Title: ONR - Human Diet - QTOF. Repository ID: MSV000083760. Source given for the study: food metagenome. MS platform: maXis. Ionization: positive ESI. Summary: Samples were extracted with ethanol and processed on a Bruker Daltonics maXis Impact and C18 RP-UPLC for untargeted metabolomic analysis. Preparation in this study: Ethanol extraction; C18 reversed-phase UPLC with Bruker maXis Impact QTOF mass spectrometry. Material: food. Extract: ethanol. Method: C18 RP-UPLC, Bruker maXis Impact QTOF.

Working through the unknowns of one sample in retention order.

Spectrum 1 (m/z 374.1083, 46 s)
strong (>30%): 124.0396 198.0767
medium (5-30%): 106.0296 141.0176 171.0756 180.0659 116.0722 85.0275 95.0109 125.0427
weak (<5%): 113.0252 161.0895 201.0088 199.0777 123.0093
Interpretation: Losses from the precursor: C6H8O6 to 198.0767. Fragments with one fitting formula: 124.0396 C6H6NO2+. No confident formula. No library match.

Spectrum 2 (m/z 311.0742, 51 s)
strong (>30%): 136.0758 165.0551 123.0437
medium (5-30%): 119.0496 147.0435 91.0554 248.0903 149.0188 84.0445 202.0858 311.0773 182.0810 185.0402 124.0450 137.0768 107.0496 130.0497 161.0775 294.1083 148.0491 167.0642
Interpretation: Ion formula probably C12H16NaO8+.

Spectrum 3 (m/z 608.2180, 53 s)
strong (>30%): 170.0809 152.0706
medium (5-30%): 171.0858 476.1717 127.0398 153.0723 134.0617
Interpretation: Fragments with one fitting formula: 170.0809 C8H12NO3+, 152.0706 C8H10NO2+. No confident formula. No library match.

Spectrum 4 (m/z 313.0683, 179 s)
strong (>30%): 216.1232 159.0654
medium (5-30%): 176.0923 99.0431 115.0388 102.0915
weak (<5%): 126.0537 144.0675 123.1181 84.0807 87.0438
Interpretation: Composition C15H14NaO6+; not identified further. This ion alone may not settle the call. Much of the strong signal is not assigned to this ion.

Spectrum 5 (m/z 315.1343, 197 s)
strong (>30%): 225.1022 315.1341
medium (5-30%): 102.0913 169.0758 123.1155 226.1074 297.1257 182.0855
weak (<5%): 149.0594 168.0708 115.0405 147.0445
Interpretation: Ion formula probably C17H19N2O4+. The call may need more than this one scan.
Annotated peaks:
m/z 102.0913 C5H12NO+
m/z 149.0594 C9H9O2+
m/z 169.0758 C11H9N2+
m/z 225.1022 C14H13N2O+ loss of C3H6O3
m/z 315.1341 precursor

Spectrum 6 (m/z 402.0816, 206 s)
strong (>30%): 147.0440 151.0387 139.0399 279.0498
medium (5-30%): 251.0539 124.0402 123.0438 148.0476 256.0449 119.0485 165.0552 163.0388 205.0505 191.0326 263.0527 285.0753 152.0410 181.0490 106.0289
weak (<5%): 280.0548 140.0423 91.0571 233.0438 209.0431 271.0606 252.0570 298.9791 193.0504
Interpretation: Ion formula probably C19H16NO9+.
Annotated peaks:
m/z 106.0289 C6H4NO+
m/z 119.0485 C8H7O+
m/z 123.0438 C7H7O2+
m/z 124.0402 C6H6NO2+
m/z 139.0399 C7H7O3+
m/z 147.0440 C9H7O2+
m/z 151.0387 C8H7O3+
m/z 163.0388 C9H7O3+
m/z 165.0552 C9H9O3+
m/z 181.0490 C9H9O4+
m/z 205.0505 C11H9O4+
m/z 256.0449 C10H10NO7+
m/z 279.0498 C13H11O7+
m/z 285.0753 C16H13O5+

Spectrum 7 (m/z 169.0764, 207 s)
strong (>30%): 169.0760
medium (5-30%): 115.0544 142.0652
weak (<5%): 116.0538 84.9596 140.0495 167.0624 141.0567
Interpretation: Tentatively Norharman, c1ccc2c(c1)[nH]c1cnccc12 (C11H8N2, [M+H]+).
Structure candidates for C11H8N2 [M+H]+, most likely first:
58% Norharman, c1ccc2c(c1)[nH]c1cnccc12
5% 5-Carboline, c1ccc2c(c1)[nH]c1ccncc12
37% not listed
Annotated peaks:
m/z 115.0544 C9H7+ loss of C2H2N2
m/z 140.0495 C10H6N+ loss of CH3N
m/z 142.0652 C10H8N+ loss of HCN
m/z 169.0760 precursor

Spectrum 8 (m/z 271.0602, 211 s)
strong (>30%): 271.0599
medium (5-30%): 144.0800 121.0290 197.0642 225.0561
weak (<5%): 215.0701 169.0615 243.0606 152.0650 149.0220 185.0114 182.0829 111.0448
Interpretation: Composition C15H11O5+; not identified further.

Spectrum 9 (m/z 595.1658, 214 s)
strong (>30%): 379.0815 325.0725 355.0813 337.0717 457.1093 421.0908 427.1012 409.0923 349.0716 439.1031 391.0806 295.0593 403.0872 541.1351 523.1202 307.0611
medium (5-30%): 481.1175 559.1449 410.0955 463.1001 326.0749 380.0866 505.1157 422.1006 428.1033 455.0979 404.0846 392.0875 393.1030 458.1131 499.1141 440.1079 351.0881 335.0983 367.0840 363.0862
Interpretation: Composition C27H31O15+; not identified further.

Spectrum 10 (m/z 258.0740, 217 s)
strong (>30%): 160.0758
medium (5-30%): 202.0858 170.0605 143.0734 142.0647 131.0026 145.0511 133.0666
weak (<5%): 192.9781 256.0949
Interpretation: Fragments with one fitting formula: 145.0511 C7H5N4+, 142.0647 C10H8N+. Candidate ion formulas, none certain: C12H13NNaO4+ (66% of fragment height). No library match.

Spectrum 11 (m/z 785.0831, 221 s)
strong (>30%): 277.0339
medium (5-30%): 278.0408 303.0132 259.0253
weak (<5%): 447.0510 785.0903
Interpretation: Ion C34H25O22+, likely [M+H]+ of C34H24O22; structure open.
Structure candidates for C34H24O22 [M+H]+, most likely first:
30% Pedunculagin, O=C1OCC2OC(O)C3OC(=O)c4cc(O)c(O)c(O)c4-c4c(cc(O)c(O)c4O)C(=O)OC3C2OC(=O)c2cc(O)c(O)c(O)c2-c2c1cc(O)c(O)c2O
70% not listed
Annotated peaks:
m/z 277.0339 C13H9O7+
m/z 785.0903 precursor

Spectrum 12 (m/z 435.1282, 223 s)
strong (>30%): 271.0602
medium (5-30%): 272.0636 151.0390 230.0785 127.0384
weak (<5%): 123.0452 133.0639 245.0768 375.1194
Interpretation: Ion C21H23O10+, likely [M+H]+ of C21H22O10; structure open.
Annotated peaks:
m/z 127.0384 C6H7O3+
m/z 151.0390 C8H7O3+
m/z 271.0602 C15H11O5+

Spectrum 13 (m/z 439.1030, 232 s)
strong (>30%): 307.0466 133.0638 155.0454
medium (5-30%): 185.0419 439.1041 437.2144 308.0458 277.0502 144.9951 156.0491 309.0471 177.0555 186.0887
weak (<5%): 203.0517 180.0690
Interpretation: Losses from the precursor: C6H10O5 to 277.0502. Fragments with one fitting formula: 155.0454 C6H7N2O3+. Candidate ion formulas, none certain: C16H19N6O7S+ (92% of fragment height). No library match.

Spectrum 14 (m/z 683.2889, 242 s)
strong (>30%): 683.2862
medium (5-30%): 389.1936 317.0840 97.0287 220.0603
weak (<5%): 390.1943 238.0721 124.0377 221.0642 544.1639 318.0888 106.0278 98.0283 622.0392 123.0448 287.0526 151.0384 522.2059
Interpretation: Fragments with one fitting formula: 97.0287 C5H5O2+. Candidate ion formulas, none certain: C36H42F3N4O4S+ (96% of fragment height). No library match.

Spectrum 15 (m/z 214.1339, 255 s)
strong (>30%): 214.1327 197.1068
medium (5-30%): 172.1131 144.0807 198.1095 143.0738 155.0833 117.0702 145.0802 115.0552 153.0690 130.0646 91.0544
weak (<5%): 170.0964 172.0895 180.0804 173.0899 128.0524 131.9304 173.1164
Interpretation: Ion formula probably C13H16N3+. The call may need more than this one scan.
Annotated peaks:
m/z 91.0544 C7H7+
m/z 117.0702 C9H9+ loss of C4H7N3
m/z 130.0646 C9H8N+ loss of C4H8N2
m/z 143.0738 C10H9N+•
m/z 144.0807 C10H10N+ loss of C3H6N2
m/z 153.0690 C12H9+ loss of CH7N3
m/z 170.0964 C12H12N+ loss of CH4N2
m/z 172.1131 C12H14N+ loss of CH2N2
m/z 197.1068 C13H13N2+ loss of NH3
m/z 214.1327 precursor

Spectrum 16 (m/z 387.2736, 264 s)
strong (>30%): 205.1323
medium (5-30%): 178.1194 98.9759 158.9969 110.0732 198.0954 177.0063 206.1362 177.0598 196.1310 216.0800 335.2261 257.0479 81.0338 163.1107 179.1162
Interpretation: Composition C20H36N4NaO2+; not identified further. A better scan would help confirm this.
